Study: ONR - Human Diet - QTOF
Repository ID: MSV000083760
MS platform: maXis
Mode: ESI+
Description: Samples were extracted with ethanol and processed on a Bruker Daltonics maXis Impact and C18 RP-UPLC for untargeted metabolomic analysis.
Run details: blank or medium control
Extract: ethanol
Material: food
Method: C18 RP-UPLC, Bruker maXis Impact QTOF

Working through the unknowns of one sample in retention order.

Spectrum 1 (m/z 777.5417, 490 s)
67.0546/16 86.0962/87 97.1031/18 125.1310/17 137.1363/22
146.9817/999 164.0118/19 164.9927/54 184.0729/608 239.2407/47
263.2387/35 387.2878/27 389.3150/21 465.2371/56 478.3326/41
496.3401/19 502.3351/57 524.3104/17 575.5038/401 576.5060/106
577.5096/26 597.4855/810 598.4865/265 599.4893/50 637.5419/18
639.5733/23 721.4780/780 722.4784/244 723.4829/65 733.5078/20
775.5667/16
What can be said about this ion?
Neutral losses: C4H8 to 721.4780.

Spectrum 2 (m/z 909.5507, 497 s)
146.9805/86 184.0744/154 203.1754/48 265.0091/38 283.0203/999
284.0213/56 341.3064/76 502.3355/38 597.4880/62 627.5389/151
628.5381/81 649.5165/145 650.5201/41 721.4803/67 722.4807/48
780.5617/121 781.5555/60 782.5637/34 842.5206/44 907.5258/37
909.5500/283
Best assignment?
A weak lead: PI 38:4, C47H83O13P, [M+Na]+.
Peak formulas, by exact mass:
- m/z 909.5500 C47H83NaO13P+ (precursor)
- m/z 341.3064 C21H41O3+

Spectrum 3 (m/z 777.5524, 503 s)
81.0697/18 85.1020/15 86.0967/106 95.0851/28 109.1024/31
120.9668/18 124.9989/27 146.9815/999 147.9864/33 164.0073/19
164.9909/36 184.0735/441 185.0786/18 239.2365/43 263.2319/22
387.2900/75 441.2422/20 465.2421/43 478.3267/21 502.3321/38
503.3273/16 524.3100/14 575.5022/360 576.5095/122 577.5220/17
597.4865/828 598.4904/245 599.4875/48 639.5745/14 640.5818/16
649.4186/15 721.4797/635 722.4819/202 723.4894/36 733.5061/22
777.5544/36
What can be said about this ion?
Neutral losses: C6H12O6 to 597.4865.

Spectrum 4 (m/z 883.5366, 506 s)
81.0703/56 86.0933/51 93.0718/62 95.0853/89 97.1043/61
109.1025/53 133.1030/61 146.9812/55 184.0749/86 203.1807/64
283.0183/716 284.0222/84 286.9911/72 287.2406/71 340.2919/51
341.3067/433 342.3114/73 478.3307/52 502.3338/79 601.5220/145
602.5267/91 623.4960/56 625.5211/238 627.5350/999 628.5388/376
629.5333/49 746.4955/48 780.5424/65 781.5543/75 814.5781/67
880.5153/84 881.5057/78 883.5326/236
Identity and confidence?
Not annotated.

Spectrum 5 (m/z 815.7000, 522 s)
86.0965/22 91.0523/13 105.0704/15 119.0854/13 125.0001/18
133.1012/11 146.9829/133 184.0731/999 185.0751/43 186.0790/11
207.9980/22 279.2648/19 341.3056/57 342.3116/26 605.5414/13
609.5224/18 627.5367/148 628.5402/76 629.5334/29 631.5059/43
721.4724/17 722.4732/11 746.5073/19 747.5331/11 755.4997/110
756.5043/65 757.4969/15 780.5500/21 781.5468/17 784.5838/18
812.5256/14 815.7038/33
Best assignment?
Likely the lipid SM 42:1;O2 (C47H95N2O6P, [M+H]+). This scan alone may not settle the call.
Peak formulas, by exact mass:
- m/z 815.7038 C47H96N2O6P+ (precursor)
- m/z 631.5059 C36H72O6P+
- m/z 341.3056 C21H41O3+

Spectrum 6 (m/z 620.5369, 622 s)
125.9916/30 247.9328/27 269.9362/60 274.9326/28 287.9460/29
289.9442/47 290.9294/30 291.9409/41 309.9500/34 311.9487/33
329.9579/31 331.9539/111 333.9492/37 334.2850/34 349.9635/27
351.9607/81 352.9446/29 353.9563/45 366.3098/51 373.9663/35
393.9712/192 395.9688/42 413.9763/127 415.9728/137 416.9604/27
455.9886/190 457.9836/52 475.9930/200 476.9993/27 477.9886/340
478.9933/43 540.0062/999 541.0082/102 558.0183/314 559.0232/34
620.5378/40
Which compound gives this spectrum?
Likely inorganic or metal-containing ion.
